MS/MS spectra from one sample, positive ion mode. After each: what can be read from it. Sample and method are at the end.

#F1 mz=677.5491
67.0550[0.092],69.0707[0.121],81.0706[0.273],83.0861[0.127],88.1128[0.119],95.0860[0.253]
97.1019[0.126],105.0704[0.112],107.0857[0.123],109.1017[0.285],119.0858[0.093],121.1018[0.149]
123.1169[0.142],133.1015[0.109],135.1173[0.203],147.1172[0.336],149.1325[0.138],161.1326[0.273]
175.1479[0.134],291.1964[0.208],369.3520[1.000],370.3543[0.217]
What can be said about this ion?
Best ion formula, uncertain: C41H74NO6+. RT 10.4 min.

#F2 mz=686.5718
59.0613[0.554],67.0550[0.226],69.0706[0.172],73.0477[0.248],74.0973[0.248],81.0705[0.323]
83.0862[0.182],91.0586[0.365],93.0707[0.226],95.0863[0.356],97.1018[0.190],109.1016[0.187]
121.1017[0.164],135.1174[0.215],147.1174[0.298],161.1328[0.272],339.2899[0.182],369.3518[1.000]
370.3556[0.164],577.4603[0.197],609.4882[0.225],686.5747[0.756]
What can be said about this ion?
Assigned ions: 369.3518 C27H45+, 95.0863 C7H11+. Best ion formula, uncertain: C43H76NO5+. (p = 0.56). RT 10.4 min.

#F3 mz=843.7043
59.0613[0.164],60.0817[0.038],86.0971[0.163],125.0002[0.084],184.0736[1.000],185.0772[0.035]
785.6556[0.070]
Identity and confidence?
Low-mass fragments fit 86.0971 C5H12N+, 59.0613 C2H7N2+. RT 10.5 min.

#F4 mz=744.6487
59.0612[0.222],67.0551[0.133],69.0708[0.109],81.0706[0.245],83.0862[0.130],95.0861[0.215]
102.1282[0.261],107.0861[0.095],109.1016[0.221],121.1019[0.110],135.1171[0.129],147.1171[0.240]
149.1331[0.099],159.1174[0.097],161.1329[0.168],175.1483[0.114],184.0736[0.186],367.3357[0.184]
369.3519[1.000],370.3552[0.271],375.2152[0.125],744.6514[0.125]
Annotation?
Main product ions: 369.3519 C27H45+, 367.3357 C27H43+, 147.1171 C11H15+, 109.1016 C8H13+, 95.0861 C7H11+, 81.0706 C6H9+. Best ion formula, uncertain: C47H86NO5+. (p = 0.74). RT 10.5 min.

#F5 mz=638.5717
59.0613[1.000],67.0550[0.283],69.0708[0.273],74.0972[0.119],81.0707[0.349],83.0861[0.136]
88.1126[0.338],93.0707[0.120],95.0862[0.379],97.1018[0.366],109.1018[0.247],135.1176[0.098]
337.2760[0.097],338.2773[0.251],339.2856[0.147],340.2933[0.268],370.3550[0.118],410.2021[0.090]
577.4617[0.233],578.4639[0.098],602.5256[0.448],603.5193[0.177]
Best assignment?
Fragment formulas: 97.1018 C7H13+, 95.0862 C7H11+, 81.0707 C6H9+. Ion formula C39H76NO5+; adduct and structure open. Likely class: Glycerolipids. (p = 0.95). RT 10.5 min.

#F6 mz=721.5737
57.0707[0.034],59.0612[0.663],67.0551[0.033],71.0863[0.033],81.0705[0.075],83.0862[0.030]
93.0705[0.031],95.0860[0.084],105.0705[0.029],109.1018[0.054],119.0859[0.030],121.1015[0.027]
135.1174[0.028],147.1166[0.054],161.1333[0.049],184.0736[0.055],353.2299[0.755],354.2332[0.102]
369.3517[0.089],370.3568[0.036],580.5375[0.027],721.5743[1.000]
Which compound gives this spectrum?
Low-mass fragments fit 161.1333 C12H17+, 109.1018 C8H13+, 95.0860 C7H11+, 81.0705 C6H9+, 59.0612 C2H7N2+. Tentative formulas, best first: C42H77N2O7+, score 0.11. RT 10.5 min.

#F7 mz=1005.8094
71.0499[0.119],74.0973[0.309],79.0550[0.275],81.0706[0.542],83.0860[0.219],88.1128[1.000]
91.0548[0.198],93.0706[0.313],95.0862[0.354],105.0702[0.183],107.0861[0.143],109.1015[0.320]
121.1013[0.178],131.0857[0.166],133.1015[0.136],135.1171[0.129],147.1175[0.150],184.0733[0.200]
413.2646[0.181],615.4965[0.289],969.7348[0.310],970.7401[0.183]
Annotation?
Low-mass fragments fit 109.1015 C8H13+, 95.0862 C7H11+, 93.0706 C7H9+, 88.1128 C5H14N+, 83.0860 C6H11+, 81.0706 C6H9+, 79.0550 C6H7+, 74.0973 C4H12N+. RT 10.5 min.

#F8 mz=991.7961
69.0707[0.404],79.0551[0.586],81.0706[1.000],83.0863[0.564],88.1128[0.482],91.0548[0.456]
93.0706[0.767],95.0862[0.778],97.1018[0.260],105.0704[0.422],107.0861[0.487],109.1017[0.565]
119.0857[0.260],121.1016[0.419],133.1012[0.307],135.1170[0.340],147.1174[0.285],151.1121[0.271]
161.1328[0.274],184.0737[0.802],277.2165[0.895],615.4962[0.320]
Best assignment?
Low-mass fragments fit 109.1017 C8H13+, 107.0861 C8H11+, 95.0862 C7H11+, 93.0706 C7H9+, 88.1128 C5H14N+, 83.0863 C6H11+, 81.0706 C6H9+, 79.0551 C6H7+. RT 10.5 min.

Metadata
Organism or sample type: Homo sapiens
Material: plasma
Extract: chloroform/methanol (2:1)
Data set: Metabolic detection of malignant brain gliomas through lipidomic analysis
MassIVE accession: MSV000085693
